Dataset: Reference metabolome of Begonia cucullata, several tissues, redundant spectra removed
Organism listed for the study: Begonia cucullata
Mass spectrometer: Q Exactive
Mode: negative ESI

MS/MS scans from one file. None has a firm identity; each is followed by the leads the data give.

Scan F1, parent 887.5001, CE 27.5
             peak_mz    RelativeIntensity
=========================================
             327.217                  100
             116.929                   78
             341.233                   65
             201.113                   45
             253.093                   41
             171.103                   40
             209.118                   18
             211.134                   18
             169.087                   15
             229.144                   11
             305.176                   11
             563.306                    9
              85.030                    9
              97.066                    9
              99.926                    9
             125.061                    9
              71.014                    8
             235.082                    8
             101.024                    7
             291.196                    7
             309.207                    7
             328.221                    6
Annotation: Small ions: 171.103 C9H15O3-, 125.061 C7H9O2-, 101.024 C4H5O3-, 97.066 C6H9O-, 85.030 C4H5O2-, 71.014 C3H3O2-.

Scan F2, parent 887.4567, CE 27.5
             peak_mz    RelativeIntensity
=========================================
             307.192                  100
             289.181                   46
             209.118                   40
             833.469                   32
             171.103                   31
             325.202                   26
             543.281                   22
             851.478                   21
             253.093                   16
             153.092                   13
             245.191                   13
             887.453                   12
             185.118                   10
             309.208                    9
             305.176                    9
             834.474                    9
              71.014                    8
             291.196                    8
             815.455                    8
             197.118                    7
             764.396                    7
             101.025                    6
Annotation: Small ions: 171.103 C9H15O3-, 101.025 C4H5O3-, 71.014 C3H3O2-.

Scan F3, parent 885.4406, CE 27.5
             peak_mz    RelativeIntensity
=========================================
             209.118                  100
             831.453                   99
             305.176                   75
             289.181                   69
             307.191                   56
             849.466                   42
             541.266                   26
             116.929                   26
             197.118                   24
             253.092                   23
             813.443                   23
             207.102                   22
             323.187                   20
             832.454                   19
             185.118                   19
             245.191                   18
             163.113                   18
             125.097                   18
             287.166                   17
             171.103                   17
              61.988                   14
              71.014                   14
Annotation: Mass differences fit HCl to 849.466. Small ions: 171.103 C9H15O3-, 163.113 C11H15O-, 125.097 C8H13O-, 71.014 C3H3O2-.

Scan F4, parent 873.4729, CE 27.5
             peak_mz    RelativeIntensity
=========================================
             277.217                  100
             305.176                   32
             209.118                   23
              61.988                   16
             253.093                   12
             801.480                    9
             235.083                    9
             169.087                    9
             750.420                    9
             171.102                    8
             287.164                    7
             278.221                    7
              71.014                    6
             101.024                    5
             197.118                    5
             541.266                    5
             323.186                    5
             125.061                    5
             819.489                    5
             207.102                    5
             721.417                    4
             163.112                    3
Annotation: Small ions: 101.024 C4H5O3-, 71.014 C3H3O2-.

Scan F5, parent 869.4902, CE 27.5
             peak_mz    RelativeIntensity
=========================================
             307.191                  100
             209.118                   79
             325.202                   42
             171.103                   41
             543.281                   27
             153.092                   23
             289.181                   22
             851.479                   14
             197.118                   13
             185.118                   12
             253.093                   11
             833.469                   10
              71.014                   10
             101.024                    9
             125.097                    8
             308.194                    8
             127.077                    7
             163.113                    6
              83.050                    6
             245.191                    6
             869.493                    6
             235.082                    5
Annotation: Tentative composition C45H73O16-. Estimated probability 0.90.
Annotated peaks: 71.014 C3H3O2- | 83.050 C5H7O- | 101.024 C4H5O3- | 125.097 C8H13O- | 127.077 C7H11O2- | 153.092 C9H13O2- | 163.113 C11H15O- | 171.103 C9H15O3- | 185.118 C10H17O3- | 197.118 C11H17O3- | 209.118 C12H17O3- | 235.082 C9H15O7- | 245.191 C17H25O- | 253.093 C9H17O8- | 289.181 C18H25O3- | 307.191 C18H27O4- | 325.202 C18H29O5- | 543.281 C27H43O11- | 833.469 C45H69O14- | 851.479 C45H71O15- | 869.493 C45H73O16- (precursor)

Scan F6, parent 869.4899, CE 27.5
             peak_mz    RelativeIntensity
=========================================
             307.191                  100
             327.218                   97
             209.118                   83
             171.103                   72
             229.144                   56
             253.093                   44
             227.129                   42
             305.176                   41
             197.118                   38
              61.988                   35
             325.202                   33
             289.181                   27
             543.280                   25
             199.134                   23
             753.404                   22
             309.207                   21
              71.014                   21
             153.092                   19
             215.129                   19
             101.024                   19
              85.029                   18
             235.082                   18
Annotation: Tentative composition C45H73O16-. Estimated probability 0.90.
Annotated peaks: 71.014 C3H3O2- | 85.029 C4H5O2- | 101.024 C4H5O3- | 153.092 C9H13O2- | 171.103 C9H15O3- | 197.118 C11H17O3- | 199.134 C11H19O3- | 209.118 C12H17O3- | 215.129 C11H19O4- | 227.129 C12H19O4- | 229.144 C12H21O4- | 235.082 C9H15O7- | 253.093 C9H17O8- | 289.181 C18H25O3- | 305.176 C18H25O4- | 307.191 C18H27O4- | 325.202 C18H29O5- | 327.218 C18H31O5-

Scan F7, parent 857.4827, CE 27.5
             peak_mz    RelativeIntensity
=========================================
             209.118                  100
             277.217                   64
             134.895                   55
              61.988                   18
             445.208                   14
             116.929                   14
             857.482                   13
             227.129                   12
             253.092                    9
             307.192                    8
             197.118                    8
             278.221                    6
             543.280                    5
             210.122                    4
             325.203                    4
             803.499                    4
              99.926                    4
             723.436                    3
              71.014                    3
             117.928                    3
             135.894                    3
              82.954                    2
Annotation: Tentative composition C44H74O14P-. Estimated probability 0.75.
Annotated peaks: 197.118 C11H17O3- | 209.118 C12H17O3- | 227.129 C12H19O4- | 277.217 C18H29O2- | 307.192 C18H27O4- | 325.203 C18H29O5- | 445.208 C21H33O10- | 857.482 C44H74O14P- (precursor)

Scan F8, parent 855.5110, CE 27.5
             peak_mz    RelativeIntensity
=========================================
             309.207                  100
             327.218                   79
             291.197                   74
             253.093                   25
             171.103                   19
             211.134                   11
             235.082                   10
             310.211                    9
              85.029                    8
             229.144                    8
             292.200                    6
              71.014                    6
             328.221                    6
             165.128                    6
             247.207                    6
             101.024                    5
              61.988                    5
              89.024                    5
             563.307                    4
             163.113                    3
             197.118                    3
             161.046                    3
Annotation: Small ions: 171.103 C9H15O3-, 165.128 C11H17O-, 101.024 C4H5O3-, 85.029 C4H5O2-, 71.014 C3H3O2-.

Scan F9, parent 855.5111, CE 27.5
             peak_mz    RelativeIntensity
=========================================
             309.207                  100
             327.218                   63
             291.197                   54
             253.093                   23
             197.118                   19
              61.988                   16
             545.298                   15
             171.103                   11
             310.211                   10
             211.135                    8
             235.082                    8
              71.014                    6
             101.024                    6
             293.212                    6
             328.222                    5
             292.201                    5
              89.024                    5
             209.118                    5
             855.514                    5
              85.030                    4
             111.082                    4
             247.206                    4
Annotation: Small ions: 171.103 C9H15O3-, 101.024 C4H5O3-, 71.014 C3H3O2-.

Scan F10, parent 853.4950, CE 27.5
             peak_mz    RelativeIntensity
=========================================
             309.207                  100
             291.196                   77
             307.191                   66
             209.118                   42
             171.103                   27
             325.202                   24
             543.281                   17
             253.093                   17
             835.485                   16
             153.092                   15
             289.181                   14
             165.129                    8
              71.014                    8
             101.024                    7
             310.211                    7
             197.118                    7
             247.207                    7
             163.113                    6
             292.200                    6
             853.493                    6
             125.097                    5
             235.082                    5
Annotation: A weak lead: MGDG 36:6;O5, C45H74O15, [M-H]-. Estimated probability 0.51.
Annotated peaks: 71.014 C3H3O2- | 101.024 C4H5O3- | 125.097 C8H13O- | 153.092 C9H13O2- | 163.113 C11H15O- | 165.129 C11H17O- | 171.103 C9H15O3- | 197.118 C11H17O3- | 209.118 C12H17O3- | 235.082 C9H15O7- | 247.207 C17H27O- | 253.093 C9H17O8- | 289.181 C18H25O3- | 291.196 C18H27O3- | 307.191 C18H27O4- | 309.207 C18H29O4- | 543.281 C27H43O11- | 835.485 C45H71O14- | 853.493 C45H73O15- (precursor)

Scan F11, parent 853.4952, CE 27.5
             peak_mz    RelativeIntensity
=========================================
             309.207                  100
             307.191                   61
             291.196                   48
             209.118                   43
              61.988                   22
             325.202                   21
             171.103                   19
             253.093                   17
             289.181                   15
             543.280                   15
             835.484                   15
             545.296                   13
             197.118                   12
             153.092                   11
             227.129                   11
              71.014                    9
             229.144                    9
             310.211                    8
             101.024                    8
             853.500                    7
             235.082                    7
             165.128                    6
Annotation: Tentative composition C45H73O15-. Estimated probability 0.81.
Annotated peaks: 71.014 C3H3O2- | 101.024 C4H5O3- | 153.092 C9H13O2- | 165.128 C11H17O- | 171.103 C9H15O3- | 197.118 C11H17O3- | 209.118 C12H17O3- | 227.129 C12H19O4- | 229.144 C12H21O4- | 253.093 C9H17O8- | 289.181 C18H25O3- | 291.196 C18H27O3- | 307.191 C18H27O4- | 309.207 C18H29O4- | 835.484 C45H71O14- | 853.500 C45H73O15- (precursor)

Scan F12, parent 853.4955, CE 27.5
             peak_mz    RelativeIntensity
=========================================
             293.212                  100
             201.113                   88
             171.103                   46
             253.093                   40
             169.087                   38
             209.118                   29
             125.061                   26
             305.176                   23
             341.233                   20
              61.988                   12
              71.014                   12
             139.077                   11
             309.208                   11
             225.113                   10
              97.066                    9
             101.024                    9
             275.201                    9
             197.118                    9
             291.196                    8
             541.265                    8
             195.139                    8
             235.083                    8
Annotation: Small ions: 171.103 C9H15O3-, 125.061 C7H9O2-, 101.024 C4H5O3-, 97.066 C6H9O-, 71.014 C3H3O2-.

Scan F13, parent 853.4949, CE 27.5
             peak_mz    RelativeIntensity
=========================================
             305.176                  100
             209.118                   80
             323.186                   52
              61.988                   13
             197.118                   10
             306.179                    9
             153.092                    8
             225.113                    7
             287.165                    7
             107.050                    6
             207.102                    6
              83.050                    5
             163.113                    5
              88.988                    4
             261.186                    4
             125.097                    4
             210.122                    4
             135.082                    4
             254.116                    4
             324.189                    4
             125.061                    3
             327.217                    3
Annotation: Tentative composition C45H73O15-. Estimated probability 0.68.
Annotated peaks: 83.050 C5H7O- | 88.988 C2HO4- | 107.050 C7H7O- | 125.097 C8H13O- | 153.092 C9H13O2- | 163.113 C11H15O- | 197.118 C11H17O3- | 209.118 C12H17O3- | 225.113 C12H17O4- | 261.186 C17H25O2- | 305.176 C18H25O4- | 323.186 C18H27O5-

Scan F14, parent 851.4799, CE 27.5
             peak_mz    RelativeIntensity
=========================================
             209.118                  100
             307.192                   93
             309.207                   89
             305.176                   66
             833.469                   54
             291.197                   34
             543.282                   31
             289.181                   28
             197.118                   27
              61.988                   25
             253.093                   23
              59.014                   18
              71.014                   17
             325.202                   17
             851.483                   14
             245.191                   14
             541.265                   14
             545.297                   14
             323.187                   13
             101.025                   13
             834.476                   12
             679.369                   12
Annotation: Mass differences fit H2O to 833.469. Small ions: 101.025 C4H5O3-, 71.014 C3H3O2-, 59.014 C2H3O2-.

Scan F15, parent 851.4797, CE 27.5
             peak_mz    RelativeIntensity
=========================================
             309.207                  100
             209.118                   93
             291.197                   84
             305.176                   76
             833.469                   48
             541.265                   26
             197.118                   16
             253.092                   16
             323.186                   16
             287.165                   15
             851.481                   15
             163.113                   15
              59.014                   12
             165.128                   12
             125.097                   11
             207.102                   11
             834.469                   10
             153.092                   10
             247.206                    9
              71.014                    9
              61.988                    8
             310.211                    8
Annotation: Mass differences fit H2O to 833.469. Small ions: 165.128 C11H17O-, 163.113 C11H15O-, 125.097 C8H13O-, 71.014 C3H3O2-, 59.014 C2H3O2-.
